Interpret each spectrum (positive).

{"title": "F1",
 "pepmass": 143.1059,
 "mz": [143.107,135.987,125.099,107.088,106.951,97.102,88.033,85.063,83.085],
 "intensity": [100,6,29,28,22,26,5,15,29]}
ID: The ion is C8H15O2+. A better scan would help confirm this. Retention 1.7 min.

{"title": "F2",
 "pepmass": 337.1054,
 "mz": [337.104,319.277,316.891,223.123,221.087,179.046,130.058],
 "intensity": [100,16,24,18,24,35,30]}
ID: Best ion formula, uncertain: C18H18NaO5+. This ion alone may not settle the call. Retention 2.2 min.

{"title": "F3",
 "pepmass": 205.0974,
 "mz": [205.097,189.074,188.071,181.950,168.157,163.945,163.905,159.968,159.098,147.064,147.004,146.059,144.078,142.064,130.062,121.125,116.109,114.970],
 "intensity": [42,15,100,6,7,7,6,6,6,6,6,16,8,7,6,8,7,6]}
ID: C11H13N2O2+; most likely C11H12N2O2 as [M+H]+. No structure assigned. Estimated probability 0.83. Retention 1.5 min.
Structure candidates for C11H12N2O2 [M+H]+, most likely first: 2-(1H-indol-3-ylmethylamino)acetic acid, O=C(O)CNCc1c[nH]c2ccccc12: 0.08 | Tryptophan, NC(Cc1c[nH]c2ccccc12)C(=O)O: 0.08 | none of these: 0.84
Annotated peaks: m/z 142.064 C10H8N+ (loss of CH5NO2) | m/z 146.059 C9H8NO+ (loss of C2H5NO) | m/z 188.071 C11H10NO2+ (loss of NH3) | m/z 205.097 precursor

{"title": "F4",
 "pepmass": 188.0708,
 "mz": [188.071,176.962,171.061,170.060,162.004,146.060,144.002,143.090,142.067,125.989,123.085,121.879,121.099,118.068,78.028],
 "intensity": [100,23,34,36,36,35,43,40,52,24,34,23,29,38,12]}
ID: The ion is C11H10NO2+. Much of the strong signal is not assigned to this ion. Retention 1.4 min.

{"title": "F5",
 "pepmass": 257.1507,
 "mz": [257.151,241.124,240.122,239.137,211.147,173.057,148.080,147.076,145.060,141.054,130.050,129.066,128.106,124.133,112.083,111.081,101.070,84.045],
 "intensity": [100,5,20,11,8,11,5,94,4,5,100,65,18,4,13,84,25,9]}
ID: C12H21N2O4+; most likely C12H20N2O4 as [M+H]+. No structure assigned. Estimated probability 0.72. Retention 2.1 min.
Structure candidates for C12H20N2O4 [M+H]+, most likely first: N(2)-[(2E)-3-methylhex-2-enoyl]-glutamine, CCCC(C)=CC(=O)NC(CCC(N)=O)C(=O)O: 0.17 | 5-amino-2-(hept-2-enoylamino)-5-oxopentanoic acid, CCCCC=CC(=O)NC(CCC(N)=O)C(=O)O (in silico): 0.06 | none of these: 0.77
Annotated peaks: m/z 84.045 C4H6NO+ | m/z 101.070 C4H9N2O+ | m/z 111.081 C7H11O+ | m/z 128.106 C7H14NO+ | m/z 129.066 C5H9N2O2+ | m/z 130.050 C5H8NO3+ | m/z 141.054 C7H9O3+ | m/z 145.060 C5H9N2O3+ | m/z 147.076 C5H11N2O3+ | m/z 173.057 C6H9N2O4+ (loss of C6H12) | m/z 239.137 C12H19N2O3+ (loss of H2O) | m/z 240.122 C12H18NO4+ (loss of NH3) | m/z 257.151 precursor

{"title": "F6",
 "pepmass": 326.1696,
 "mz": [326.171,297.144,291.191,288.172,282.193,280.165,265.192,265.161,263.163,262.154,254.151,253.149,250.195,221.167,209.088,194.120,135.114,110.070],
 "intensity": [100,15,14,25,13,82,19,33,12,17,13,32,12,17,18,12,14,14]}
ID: Best ion formula, uncertain: C15H24N3O5+. A better scan would help confirm this. Retention 2.2 min.

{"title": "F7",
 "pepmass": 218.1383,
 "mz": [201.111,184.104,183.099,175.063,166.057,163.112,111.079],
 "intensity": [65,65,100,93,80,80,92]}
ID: Best ion formula, uncertain: C10H20NO4+. Retention 2.2 min.

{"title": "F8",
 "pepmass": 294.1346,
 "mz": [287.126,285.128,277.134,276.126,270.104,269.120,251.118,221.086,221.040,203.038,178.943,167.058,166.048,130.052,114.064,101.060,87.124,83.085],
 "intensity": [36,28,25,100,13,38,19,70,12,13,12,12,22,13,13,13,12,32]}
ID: Best ion formula, uncertain: C15H20NO5+. A better scan would help confirm this. Much of the strong signal is not assigned to this ion. Retention 2.1 min.

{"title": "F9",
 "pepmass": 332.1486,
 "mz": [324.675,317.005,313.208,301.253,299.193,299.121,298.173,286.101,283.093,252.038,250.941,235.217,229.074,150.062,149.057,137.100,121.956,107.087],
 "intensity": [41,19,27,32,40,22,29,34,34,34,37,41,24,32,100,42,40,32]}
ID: Best ion formula, uncertain: C18H22NO5+. A better scan would help confirm this. Much of the strong signal is not assigned to this ion. Retention 2.7 min.

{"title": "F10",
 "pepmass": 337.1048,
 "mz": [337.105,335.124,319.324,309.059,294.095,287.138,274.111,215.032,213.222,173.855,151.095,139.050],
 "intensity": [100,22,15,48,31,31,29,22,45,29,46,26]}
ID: Best ion formula, uncertain: C18H18NaO5+. This ion alone may not settle the call. Much of the strong signal is not assigned to this ion. Retention 2.5 min.

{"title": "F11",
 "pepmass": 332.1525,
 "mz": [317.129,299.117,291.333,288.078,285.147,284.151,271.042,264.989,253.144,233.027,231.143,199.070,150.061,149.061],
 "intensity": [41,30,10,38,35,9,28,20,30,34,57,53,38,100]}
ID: Best ion formula, uncertain: C18H22NO5+. A better scan would help confirm this. Much of the strong signal is not assigned to this ion. Retention 2.4 min.

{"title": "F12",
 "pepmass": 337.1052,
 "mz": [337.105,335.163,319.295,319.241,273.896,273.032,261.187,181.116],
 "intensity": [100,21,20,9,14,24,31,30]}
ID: Best ion formula, uncertain: C18H18NaO5+. This ion alone may not settle the call. Retention 1.6 min.

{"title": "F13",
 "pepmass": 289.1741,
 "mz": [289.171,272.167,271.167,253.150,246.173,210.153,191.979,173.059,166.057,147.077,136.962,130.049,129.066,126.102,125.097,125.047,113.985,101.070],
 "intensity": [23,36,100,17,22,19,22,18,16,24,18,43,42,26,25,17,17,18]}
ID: Best ion formula, uncertain: C13H25N2O5+. A better scan would help confirm this. Retention 2.7 min.

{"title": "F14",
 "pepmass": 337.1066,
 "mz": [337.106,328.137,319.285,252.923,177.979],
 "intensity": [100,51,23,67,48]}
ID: Best ion formula, uncertain: C18H18NaO5+. This ion alone may not settle the call. Much of the strong signal is not assigned to this ion. Retention 2.4 min.

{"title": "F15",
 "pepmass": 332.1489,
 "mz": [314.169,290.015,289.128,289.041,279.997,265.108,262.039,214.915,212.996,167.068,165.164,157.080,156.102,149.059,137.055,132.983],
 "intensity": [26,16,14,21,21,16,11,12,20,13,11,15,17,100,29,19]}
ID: Best ion formula, uncertain: C18H22NO5+. A better scan would help confirm this. Much of the strong signal is not assigned to this ion. Retention 2.2 min.

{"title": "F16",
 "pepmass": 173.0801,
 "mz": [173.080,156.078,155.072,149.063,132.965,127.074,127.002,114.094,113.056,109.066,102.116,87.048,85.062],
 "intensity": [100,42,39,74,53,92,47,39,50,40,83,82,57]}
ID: Best ion formula, uncertain: C8H13O4+. Much of the strong signal is not assigned to this ion. Retention 2.7 min.

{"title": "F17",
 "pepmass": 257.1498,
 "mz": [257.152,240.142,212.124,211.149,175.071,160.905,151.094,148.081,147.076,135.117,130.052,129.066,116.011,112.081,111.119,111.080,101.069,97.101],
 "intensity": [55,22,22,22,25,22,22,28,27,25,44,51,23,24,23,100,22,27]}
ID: By mass alone: 135.117 C10H15+, 97.101 C7H13+. Formula: undetermined. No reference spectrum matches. Retention 2.8 min.

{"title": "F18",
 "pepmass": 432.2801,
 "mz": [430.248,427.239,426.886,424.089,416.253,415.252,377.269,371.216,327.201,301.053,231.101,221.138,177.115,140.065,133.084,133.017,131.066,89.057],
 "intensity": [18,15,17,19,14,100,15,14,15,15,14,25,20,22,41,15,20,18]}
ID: Best ion formula, uncertain: C18H42NO10+. This ion alone may not settle the call. Retention 2.7 min.

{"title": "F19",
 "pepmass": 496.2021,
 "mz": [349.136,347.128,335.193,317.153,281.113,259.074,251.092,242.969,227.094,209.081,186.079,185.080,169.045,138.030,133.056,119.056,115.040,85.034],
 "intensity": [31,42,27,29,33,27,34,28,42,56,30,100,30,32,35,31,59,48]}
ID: Best ion formula, uncertain: C20H34NO13+. Retention 2.4 min.

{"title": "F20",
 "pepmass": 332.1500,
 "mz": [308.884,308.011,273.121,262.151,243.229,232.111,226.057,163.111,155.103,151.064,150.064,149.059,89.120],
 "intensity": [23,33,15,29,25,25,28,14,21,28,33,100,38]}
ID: Best ion formula, uncertain: C18H22NO5+. A better scan would help confirm this. Much of the strong signal is not assigned to this ion. Retention 1.6 min.

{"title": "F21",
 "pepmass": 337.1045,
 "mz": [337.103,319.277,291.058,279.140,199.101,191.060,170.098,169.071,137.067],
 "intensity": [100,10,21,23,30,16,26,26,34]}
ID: Best ion formula, uncertain: C18H18NaO5+. This ion alone may not settle the call. Much of the strong signal is not assigned to this ion. Retention 2.3 min.

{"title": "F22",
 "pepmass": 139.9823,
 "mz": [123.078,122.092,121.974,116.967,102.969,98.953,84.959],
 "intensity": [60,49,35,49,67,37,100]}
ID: Likely inorganic or metal-containing ion. Estimated probability 0.80. Retention 1.8 min.

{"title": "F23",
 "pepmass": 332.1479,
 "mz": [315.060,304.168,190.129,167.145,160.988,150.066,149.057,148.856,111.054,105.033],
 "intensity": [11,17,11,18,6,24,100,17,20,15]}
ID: Best ion formula, uncertain: C18H22NO5+. A better scan would help confirm this. Much of the strong signal is not assigned to this ion. Retention 1.5 min.

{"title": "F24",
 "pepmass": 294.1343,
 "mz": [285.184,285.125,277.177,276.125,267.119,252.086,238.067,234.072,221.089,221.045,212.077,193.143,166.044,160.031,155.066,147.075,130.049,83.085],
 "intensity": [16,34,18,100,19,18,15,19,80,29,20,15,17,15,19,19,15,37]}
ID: Best ion formula, uncertain: C15H20NO5+. Much of the strong signal is not assigned to this ion. Retention 2.2 min.

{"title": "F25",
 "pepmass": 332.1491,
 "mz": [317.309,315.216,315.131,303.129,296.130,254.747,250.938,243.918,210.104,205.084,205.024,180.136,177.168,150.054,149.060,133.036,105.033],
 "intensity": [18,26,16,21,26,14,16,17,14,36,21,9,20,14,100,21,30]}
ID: Best ion formula, uncertain: C18H22NO5+. Estimated probability 0.70. Retention 2.3 min.
Structure candidates for C18H18O5 [M+NH4]+, most likely first: Diethylene glycol dibenzoate, O=C(OCCOCCOC(=O)c1ccccc1)c1ccccc1: 0.30 | none of these: 0.70
Annotated peaks: m/z 105.033 C7H5O+ | m/z 149.060 C9H9O2+ | m/z 150.054 C8H8NO2+ | m/z 205.084 C12H13O3+ | m/z 296.130 C18H18NO3+ (loss of 2 H2O)

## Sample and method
Sample origin: Homo sapiens
Instrument: maXis
Clinical group: healthy
Material: skin swab, Armpit
Time: week 0.5
Method: C18 positive ESI, maXis Q-TOF
Treatment: personal products before study
Study: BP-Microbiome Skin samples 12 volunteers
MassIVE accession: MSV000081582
